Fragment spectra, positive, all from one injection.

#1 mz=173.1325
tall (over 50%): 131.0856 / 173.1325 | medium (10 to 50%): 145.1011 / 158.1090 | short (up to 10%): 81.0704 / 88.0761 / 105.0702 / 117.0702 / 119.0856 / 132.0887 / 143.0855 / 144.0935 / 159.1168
Low-mass fragments fit 131.0856 C10H11+, 119.0856 C9H11+, 117.0702 C9H9+, 105.0702 C8H9+. RT = 4.4 min

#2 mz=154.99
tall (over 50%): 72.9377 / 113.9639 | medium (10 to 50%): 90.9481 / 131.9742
Likely inorganic or metal-containing ion. RT = 4.4 min

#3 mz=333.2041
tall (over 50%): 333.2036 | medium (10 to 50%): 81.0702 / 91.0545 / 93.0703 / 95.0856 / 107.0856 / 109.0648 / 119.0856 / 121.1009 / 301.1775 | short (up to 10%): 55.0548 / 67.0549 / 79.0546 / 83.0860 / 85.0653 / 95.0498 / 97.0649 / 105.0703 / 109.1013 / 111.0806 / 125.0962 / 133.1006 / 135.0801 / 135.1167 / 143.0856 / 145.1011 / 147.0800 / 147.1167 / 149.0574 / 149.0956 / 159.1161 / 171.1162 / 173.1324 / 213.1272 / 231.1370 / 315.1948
Low-mass fragments fit 173.1324 C13H17+, 143.0856 C11H11+, 119.0856 C9H11+, 109.1013 C8H13+, 107.0856 C8H11+, 105.0703 C8H9+, 95.0856 C7H11+, 95.0498 C6H7O+, 93.0703 C7H9+, 91.0545 C7H7+, 83.0860 C6H11+, 81.0702 C6H9+, 79.0546 C6H7+, 67.0549 C5H7+, 55.0548 C4H7+. RT = 4.5 min

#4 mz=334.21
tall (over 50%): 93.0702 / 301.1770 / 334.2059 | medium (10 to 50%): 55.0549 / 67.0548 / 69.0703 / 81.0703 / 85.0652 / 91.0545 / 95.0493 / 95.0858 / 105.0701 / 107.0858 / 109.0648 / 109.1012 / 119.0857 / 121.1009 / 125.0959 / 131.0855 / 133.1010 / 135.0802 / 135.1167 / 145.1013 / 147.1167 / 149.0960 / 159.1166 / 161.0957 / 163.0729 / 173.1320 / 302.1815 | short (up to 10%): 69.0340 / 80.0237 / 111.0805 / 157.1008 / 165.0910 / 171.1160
Low-mass fragments fit 131.0855 C10H11+, 119.0857 C9H11+, 109.1012 C8H13+, 107.0858 C8H11+, 105.0701 C8H9+, 95.0858 C7H11+, 93.0702 C7H9+, 91.0545 C7H7+, 81.0703 C6H9+, 80.0237 C3H2N3+, 69.0703 C5H9+, 67.0548 C5H7+, 55.0549 C4H7+. RT = 4.5 min

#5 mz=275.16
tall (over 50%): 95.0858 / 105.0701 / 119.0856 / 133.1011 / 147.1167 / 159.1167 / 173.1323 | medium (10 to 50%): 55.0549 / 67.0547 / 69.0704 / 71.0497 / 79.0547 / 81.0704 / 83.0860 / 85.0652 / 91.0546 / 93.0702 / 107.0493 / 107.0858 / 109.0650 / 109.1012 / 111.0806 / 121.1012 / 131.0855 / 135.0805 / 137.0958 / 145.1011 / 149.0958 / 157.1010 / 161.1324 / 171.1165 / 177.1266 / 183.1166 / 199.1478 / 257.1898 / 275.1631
Low-mass fragments fit 161.1324 C12H17+, 119.0856 C9H11+, 109.1012 C8H13+, 107.0858 C8H11+, 105.0701 C8H9+, 95.0858 C7H11+, 93.0702 C7H9+, 91.0546 C7H7+, 83.0860 C6H11+, 81.0704 C6H9+, 79.0547 C6H7+, 71.0497 C4H7O+, 69.0704 C5H9+, 67.0547 C5H7+, 55.0549 C4H7+. RT = 4.5 min

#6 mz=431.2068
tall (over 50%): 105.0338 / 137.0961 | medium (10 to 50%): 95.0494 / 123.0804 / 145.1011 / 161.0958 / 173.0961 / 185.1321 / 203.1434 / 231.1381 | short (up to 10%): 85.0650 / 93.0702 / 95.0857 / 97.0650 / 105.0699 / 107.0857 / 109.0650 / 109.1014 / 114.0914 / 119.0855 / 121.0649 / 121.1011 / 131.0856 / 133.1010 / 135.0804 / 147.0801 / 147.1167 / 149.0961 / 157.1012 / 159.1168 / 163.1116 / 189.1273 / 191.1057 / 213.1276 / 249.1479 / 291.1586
Low-mass fragments fit 157.1012 C12H13+, 131.0856 C10H11+, 119.0855 C9H11+, 109.1014 C8H13+, 107.0857 C8H11+, 95.0857 C7H11+, 93.0702 C7H9+. RT = 4.5 min

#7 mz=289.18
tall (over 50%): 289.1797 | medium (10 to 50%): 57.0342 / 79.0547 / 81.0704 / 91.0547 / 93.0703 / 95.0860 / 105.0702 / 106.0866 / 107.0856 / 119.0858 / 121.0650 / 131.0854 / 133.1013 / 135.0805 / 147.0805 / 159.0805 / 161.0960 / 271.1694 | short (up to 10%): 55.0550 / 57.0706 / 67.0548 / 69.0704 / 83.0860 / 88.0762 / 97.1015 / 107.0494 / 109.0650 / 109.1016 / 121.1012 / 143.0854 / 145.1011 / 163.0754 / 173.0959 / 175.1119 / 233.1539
Low-mass fragments fit 143.0854 C11H11+, 131.0854 C10H11+, 119.0858 C9H11+, 109.1016 C8H13+, 107.0856 C8H11+, 105.0702 C8H9+, 97.1015 C7H13+, 95.0860 C7H11+, 93.0703 C7H9+, 91.0547 C7H7+, 88.0762 C4H10NO+, 83.0860 C6H11+, 81.0704 C6H9+, 79.0547 C6H7+, 69.0704 C5H9+, 67.0548 C5H7+, 57.0706 C4H9+, 57.0342 C3H5O+, 55.0550 C4H7+. RT = 4.4 min

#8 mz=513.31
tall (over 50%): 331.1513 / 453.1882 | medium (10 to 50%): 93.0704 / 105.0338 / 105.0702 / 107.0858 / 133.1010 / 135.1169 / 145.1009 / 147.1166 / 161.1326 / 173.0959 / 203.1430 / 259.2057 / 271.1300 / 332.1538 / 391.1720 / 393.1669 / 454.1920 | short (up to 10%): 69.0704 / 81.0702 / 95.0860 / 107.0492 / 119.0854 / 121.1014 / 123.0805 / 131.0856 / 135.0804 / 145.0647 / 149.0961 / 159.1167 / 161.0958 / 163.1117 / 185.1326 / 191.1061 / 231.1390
Low-mass fragments fit 161.1326 C12H17+, 131.0856 C10H11+, 119.0854 C9H11+, 107.0858 C8H11+, 105.0702 C8H9+, 95.0860 C7H11+, 93.0704 C7H9+, 81.0702 C6H9+, 69.0704 C5H9+. RT = 4.4 min

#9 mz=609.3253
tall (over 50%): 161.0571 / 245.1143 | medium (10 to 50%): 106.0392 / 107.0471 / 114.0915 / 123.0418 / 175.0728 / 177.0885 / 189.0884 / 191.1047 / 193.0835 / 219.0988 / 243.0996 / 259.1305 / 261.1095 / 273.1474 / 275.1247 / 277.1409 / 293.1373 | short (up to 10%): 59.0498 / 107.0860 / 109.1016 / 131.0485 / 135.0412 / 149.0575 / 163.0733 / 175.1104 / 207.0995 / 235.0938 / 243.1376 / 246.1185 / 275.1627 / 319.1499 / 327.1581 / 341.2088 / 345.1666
Low-mass fragments fit 109.1016 C8H13+, 107.0860 C8H11+. RT = 4.4 min

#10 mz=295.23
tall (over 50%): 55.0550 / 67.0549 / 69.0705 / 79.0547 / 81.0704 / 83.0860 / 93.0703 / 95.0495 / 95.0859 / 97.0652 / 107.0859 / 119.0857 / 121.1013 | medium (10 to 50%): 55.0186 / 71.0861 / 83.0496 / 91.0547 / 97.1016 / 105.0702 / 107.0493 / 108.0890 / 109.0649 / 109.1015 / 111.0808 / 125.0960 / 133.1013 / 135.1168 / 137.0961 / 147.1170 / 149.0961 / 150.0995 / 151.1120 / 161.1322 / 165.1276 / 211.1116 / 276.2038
Low-mass fragments fit 95.0859 C7H11+, 93.0703 C7H9+, 91.0547 C7H7+, 83.0860 C6H11+, 81.0704 C6H9+, 79.0547 C6H7+, 71.0861 C5H11+, 69.0705 C5H9+, 67.0549 C5H7+, 55.0550 C4H7+, 55.0186 C3H3O+. RT = 4.4 min

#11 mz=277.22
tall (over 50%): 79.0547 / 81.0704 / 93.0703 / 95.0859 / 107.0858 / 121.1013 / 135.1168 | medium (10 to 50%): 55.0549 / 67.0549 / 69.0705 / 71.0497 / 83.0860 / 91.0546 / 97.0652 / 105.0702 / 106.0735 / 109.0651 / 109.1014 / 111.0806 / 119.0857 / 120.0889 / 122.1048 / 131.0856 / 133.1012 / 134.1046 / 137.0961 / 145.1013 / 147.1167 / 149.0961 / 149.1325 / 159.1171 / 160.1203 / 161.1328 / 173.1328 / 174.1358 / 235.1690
Low-mass fragments fit 71.0497 C4H7O+, 69.0705 C5H9+, 67.0549 C5H7+, 55.0549 C4H7+. RT = 4.4 min

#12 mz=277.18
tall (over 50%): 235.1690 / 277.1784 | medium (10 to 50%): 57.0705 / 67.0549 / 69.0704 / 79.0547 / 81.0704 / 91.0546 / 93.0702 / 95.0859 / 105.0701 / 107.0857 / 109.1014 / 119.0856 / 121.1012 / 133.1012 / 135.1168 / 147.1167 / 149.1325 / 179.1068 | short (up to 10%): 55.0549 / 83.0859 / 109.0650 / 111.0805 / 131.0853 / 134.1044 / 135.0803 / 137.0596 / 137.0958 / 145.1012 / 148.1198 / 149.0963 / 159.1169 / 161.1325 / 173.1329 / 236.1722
Low-mass fragments fit 173.1329 C13H17+, 161.1325 C12H17+, 149.1325 C11H17+, 131.0853 C10H11+, 119.0856 C9H11+, 109.1014 C8H13+, 107.0857 C8H11+, 105.0701 C8H9+, 95.0859 C7H11+, 93.0702 C7H9+, 91.0546 C7H7+, 83.0859 C6H11+, 81.0704 C6H9+, 79.0547 C6H7+, 69.0704 C5H9+, 67.0549 C5H7+, 57.0705 C4H9+, 55.0549 C4H7+. RT = 4.4 min

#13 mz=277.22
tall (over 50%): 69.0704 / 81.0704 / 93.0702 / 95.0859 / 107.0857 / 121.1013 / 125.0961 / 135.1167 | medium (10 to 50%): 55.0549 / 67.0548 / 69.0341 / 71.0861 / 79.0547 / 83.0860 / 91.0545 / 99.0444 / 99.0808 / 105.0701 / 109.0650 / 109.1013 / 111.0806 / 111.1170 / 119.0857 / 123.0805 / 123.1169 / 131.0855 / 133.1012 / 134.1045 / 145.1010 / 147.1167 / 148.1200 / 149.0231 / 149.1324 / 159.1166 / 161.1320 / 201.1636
Low-mass fragments fit 71.0861 C5H11+, 69.0704 C5H9+, 69.0341 C4H5O+, 67.0548 C5H7+, 55.0549 C4H7+. RT = 4.5 min

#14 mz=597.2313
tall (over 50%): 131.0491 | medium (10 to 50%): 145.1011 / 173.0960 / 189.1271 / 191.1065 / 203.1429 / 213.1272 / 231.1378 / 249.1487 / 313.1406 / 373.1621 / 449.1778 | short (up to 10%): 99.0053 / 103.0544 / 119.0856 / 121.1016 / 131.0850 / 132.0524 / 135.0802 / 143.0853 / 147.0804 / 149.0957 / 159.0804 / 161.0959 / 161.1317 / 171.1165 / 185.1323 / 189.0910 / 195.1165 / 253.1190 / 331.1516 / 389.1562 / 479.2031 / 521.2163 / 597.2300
Low-mass fragments fit 143.0853 C11H11+, 119.0856 C9H11+, 103.0544 C8H7+. RT = 4.5 min

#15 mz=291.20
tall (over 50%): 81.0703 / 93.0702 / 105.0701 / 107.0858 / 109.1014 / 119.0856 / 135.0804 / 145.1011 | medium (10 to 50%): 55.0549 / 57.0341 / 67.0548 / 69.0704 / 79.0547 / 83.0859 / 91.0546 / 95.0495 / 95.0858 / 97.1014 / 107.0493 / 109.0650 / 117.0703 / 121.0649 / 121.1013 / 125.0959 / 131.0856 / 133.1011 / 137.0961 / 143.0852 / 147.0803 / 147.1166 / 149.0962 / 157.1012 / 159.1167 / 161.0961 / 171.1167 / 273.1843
Low-mass fragments fit 97.1014 C7H13+, 91.0546 C7H7+, 83.0859 C6H11+, 81.0703 C6H9+, 79.0547 C6H7+, 69.0704 C5H9+, 67.0548 C5H7+, 57.0341 C3H5O+, 55.0549 C4H7+. RT = 4.4 min

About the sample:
Source: Euphorbiaceae
MS platform: Q-Exactive Plus
Preparation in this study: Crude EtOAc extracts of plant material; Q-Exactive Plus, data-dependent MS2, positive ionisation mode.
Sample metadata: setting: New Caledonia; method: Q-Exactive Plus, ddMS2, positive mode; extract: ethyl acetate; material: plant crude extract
Study: New Caledonian Euphorbiaceae part1
Keywords: euphorbiaceae, new-caledonia
